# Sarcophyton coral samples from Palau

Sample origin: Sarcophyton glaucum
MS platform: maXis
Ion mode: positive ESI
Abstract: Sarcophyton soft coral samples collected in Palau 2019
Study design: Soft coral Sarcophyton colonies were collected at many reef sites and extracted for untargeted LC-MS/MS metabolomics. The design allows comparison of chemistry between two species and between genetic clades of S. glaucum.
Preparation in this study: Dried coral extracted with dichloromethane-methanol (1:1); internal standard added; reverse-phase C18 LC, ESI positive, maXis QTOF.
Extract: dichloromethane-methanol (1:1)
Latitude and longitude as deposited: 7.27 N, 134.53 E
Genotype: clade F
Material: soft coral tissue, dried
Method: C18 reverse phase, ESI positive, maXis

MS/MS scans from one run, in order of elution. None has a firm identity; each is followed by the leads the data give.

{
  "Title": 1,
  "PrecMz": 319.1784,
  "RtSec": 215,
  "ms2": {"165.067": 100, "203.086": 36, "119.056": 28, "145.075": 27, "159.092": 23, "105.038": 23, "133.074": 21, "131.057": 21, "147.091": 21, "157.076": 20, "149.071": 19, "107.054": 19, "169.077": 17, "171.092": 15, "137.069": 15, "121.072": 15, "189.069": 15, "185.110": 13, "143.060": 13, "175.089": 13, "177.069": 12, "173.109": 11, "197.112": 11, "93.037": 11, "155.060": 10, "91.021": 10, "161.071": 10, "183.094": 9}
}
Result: Small ions: 171.092 C11H11N2+, 157.076 C10H9N2+. Formula: undetermined. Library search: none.

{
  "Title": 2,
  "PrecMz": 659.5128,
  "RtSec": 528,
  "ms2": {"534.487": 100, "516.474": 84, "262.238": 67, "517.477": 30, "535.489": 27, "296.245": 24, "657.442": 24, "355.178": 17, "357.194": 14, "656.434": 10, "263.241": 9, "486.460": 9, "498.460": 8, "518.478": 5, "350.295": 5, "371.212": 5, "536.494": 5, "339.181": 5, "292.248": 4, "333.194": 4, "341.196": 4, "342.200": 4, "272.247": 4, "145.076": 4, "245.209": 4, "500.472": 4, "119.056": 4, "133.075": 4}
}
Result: Candidate ion formulas, none certain: C36H72N2O6P+ (77% of fragment height). If right, neutral C36H71N2O6P, [M+H]+. Under C36H72N2O6P+: assigned ions: 534.487 C34H64NO3+, 357.194 C17H30N2O4P+, 355.178 C17H28N2O4P+, 333.194 C15H30N2O4P+, 262.238 C14H32NO3+. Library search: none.

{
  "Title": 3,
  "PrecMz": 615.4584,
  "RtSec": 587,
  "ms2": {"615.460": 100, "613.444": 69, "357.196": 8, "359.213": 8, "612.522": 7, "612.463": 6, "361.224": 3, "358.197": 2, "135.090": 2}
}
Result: Candidate ion formulas, none certain: C33H63N2O8+ (45% of fragment height). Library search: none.

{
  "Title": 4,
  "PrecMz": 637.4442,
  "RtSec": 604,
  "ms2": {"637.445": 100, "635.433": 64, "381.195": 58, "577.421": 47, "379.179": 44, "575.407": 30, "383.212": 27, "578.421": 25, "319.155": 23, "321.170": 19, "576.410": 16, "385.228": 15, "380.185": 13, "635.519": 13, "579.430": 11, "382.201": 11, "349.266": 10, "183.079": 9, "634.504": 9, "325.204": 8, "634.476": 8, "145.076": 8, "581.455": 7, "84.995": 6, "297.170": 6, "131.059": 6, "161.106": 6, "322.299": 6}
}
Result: Neutral losses: C2H4O2 to 577.421. Small ions: 145.076 C9H9N2+. Formula: undetermined. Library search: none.

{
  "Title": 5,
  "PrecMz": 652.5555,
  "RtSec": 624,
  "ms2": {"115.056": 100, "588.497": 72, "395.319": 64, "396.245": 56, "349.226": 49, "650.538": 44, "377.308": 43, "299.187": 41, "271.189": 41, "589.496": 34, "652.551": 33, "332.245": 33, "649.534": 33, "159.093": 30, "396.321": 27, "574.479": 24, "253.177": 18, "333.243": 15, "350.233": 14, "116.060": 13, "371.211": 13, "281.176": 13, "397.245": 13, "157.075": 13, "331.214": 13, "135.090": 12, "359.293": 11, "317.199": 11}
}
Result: Formula: undetermined. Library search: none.
